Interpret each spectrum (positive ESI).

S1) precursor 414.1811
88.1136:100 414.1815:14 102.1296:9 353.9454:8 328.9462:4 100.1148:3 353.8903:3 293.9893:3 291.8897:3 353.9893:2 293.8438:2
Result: Small ions: 102.1296 C6H16N+, 88.1136 C5H14N+. Tentative formulas, best first: C25H24N3O3+ (48% of fragment height). Observed at 0.1 min.

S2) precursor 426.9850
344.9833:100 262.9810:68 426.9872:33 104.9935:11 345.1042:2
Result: Likely inorganic or metal-containing ion. Confidence 0.80. Observed at 0.4 min.

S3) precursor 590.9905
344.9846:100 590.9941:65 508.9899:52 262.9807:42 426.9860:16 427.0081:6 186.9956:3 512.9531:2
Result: Likely inorganic or metal-containing ion. Confidence 0.80. Observed at 0.4 min.

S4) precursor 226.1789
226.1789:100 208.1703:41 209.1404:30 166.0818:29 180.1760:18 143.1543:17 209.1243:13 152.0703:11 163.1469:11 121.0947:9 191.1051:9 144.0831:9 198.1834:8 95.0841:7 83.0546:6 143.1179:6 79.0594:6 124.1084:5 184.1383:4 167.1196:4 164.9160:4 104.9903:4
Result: Ion formula probably C13H24NO2+. Observed at 0.4 min.

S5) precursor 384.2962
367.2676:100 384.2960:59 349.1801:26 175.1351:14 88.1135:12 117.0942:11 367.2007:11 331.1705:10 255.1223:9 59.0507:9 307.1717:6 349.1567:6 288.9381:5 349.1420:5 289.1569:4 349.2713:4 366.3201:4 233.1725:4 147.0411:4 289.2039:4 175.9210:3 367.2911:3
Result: Small ions: 88.1135 C5H14N+, 59.0507 C3H7O+. Observed at 0.5 min.

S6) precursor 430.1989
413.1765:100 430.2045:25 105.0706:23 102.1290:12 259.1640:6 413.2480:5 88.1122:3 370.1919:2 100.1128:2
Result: Losses from the precursor: NH3 to 413.1765. Small ions: 102.1290 C6H16N+. Tentative formulas, best first: C20H33NO7P+ (90% of fragment height). Observed at 0.5 min.

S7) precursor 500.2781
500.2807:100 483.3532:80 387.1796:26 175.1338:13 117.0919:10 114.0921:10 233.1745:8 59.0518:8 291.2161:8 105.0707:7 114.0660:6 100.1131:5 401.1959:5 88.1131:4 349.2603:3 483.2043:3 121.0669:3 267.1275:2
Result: Small ions: 100.1131 C6H14N+, 88.1131 C5H14N+. Observed at 0.5 min.

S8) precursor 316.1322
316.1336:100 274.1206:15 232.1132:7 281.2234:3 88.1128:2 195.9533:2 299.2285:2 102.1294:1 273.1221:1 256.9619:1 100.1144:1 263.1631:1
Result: Losses from the precursor: C2H2O to 274.1206. Small ions: 102.1294 C6H16N+, 88.1128 C5H14N+. Tentative formulas, best first: C21H18NO2+ (52% of fragment height). Observed at 0.7 min.

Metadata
Species: Rattus norvegicus
Material: lipid standards
Method: RP LC-QTOF
Study: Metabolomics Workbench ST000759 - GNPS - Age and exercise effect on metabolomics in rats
